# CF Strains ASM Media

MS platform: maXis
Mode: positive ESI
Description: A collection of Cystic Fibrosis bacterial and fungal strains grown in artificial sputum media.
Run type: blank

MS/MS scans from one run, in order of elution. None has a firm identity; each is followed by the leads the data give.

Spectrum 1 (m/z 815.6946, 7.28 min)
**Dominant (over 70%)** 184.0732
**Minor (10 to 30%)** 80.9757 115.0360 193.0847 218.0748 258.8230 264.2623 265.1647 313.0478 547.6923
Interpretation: Likely the lipid SM 42:1;O2 (C47H95N2O6P, [M+H]+).
Annotated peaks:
  193.0847 C11H13O3+
  184.0732 C5H15NO4P+

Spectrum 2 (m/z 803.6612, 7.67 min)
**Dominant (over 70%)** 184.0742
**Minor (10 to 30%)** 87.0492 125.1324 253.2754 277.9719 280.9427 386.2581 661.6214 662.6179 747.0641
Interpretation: Ion formula probably C45H92N2O7P+.
Annotated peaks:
  662.6179 C39H85NO4P+
  125.1324 C9H17+

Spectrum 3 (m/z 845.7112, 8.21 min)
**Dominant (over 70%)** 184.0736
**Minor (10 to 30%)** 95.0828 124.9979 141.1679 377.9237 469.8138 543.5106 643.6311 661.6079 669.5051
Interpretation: Likely the lipid PC O-40:2 (C48H94NO7P, [M+NH4]+).
Annotated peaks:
  543.5106 C32H67N2O4+
  184.0736 C5H15NO4P+
  124.9979 C4HN2O3+

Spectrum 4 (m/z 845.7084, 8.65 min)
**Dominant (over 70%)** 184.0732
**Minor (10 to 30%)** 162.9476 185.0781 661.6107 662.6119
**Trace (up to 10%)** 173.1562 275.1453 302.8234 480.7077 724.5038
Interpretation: Likely the lipid PC O-40:2 (C48H94NO7P, [M+NH4]+).
Annotated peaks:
  662.6119 C42H80NO4+
  275.1453 C20H19O+
  184.0732 C5H15NO4P+

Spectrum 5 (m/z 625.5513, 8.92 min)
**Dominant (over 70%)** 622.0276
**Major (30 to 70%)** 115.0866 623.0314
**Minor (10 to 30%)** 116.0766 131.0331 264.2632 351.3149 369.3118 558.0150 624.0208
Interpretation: Ion formula C37H73N2O5+; adduct and structure open. A better scan would help confirm this. Much of the strong signal is not assigned to this ion.

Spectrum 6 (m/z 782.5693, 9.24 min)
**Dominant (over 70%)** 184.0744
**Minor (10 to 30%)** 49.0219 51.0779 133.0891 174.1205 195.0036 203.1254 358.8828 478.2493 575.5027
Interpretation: Likely the lipid PC 36:4 (C44H80NO8P, [M+H]+).
Annotated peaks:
  575.5027 C37H67O4+

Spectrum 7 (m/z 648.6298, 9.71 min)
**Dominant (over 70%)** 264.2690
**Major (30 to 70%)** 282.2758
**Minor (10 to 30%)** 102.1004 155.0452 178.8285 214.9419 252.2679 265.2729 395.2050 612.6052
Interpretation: Likely the lipid Cer 42:2;O2 (C42H81NO3, [M+H]+). Much of the strong signal is not assigned to this ion.

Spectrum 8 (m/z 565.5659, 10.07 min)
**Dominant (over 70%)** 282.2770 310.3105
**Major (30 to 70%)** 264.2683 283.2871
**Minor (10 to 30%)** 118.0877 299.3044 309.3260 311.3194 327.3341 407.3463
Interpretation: [M+H]+ of C36H72N2O2; a weak lead is N-[2-(hexadecanoylamino)ethyl]octadecanamide, CCCCCCCCCCCCCCCCCC(=O)NCCNC(=O)CCCCCCCCCCCCCCC or something close to it. A better scan would help confirm this.
Candidates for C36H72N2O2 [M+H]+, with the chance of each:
  N-[2-(hexadecanoylamino)ethyl]octadecanamide, CCCCCCCCCCCCCCCCCC(=O)NCCNC(=O)CCCCCCCCCCCCCCC: 0.69
  none of these: 0.31
Annotated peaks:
  310.3105 C20H40NO+
  309.3260 C20H41N2+
  299.3044 C18H39N2O+
  282.2770 C18H36NO+
  264.2683 C18H34N+

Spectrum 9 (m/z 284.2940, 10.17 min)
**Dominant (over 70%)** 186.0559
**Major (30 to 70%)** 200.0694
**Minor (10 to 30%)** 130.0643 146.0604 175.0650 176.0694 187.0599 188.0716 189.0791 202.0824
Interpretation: Ion formula probably C18H38NO+. Much of the strong signal is not assigned to this ion.

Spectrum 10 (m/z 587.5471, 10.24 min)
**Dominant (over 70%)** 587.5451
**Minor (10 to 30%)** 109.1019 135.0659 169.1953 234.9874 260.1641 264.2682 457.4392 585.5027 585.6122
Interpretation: Ion formula probably C36H72N2NaO2+. Another ion of the same compound would help confirm this.

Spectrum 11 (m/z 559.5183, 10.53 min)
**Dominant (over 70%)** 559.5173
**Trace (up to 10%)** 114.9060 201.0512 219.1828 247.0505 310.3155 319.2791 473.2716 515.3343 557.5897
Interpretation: Ion formula probably C34H68N2NaO2+. Another ion of the same compound would help confirm this.

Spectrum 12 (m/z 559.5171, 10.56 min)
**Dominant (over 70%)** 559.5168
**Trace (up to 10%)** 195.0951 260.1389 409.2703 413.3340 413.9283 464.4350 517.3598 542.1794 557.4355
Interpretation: Ion formula C34H68N2NaO2+; adduct and structure open. Another ion of the same compound would help confirm this.

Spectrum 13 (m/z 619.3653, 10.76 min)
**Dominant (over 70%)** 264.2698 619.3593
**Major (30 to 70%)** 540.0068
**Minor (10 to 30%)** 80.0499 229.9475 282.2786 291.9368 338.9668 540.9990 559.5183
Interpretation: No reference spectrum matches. Formula: undetermined. Fragments with one fitting formula: 80.0499 C5H6N+.

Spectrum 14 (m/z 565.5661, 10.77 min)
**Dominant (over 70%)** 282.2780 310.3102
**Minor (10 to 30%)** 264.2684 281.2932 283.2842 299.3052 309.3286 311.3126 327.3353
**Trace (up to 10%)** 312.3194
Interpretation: Likely N-[2-(hexadecanoylamino)ethyl]octadecanamide, CCCCCCCCCCCCCCCCCC(=O)NCCNC(=O)CCCCCCCCCCCCCCC or a close isomer (C36H72N2O2, [M+H]+). Class: Fatty Acyls.
Candidates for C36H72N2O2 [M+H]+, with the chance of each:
  N-[2-(hexadecanoylamino)ethyl]octadecanamide, CCCCCCCCCCCCCCCCCC(=O)NCCNC(=O)CCCCCCCCCCCCCCC: 0.74
  none of these: 0.26
Annotated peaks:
  327.3353 C20H43N2O+
  310.3102 C20H40NO+
  309.3286 C20H41N2+
  299.3052 C18H39N2O+
  282.2780 C18H36NO+
  281.2932 C18H37N2+
  264.2684 C18H34N+

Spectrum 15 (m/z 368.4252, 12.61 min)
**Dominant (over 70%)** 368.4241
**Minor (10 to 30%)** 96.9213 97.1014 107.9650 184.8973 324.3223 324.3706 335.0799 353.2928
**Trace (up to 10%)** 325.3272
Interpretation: Ion formula probably C25H54N+.

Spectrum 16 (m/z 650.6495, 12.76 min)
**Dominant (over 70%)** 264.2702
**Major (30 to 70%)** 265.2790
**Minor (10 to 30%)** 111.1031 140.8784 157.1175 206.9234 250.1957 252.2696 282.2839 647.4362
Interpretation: A weak lead: Cer 42:1;O2, C42H83NO3, [M+H]+.

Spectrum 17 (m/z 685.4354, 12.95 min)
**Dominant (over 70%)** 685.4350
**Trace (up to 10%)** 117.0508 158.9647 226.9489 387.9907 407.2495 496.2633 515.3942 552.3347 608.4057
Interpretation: Ion formula C42H63NaO4P+; adduct and structure open. Another ion of the same compound would help confirm this.
